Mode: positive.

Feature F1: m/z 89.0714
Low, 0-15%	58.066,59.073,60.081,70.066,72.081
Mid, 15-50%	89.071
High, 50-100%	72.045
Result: C3H9N2O+; most likely C3H8N2O as [M+H]+. No structure assigned. (p = 0.84).
Annotated peaks: 89.071 C3H9N2O+ precursor | 72.045 C3H6NO+
Chance of each structure for C3H8N2O [M+H]+: 1,1-Dimethylurea, CN(C)C(N)=O 0.07 | alaninamide, CC(N)C(N)=O 0.04 | beta-alaninamide, NCCC(N)=O 0.03 | none of these 0.86

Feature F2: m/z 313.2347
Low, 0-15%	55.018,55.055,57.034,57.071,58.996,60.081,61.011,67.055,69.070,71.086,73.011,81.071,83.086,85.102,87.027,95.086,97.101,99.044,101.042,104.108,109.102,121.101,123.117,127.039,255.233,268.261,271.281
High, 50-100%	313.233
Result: Low-mass fragments fit 109.102 C8H13+, 104.108 C5H14NO+, 99.044 C5H7O2+, 97.101 C7H13+, 95.086 C7H11+, 85.102 C6H13+, 83.086 C6H11+, 81.071 C6H9+, 71.086 C5H11+, 69.070 C5H9+, 57.034 C3H5O+, 55.055 C4H7+, 55.018 C3H3O+.

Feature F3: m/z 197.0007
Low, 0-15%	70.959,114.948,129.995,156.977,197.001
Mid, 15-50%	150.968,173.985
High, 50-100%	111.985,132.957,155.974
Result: Likely inorganic or metal-containing ion. (p = 0.80).

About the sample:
Species named by the depositors: Rattus norvegicus
Mass spectrometer: Thermo Q Exactive HF-X Orbitrap
Method: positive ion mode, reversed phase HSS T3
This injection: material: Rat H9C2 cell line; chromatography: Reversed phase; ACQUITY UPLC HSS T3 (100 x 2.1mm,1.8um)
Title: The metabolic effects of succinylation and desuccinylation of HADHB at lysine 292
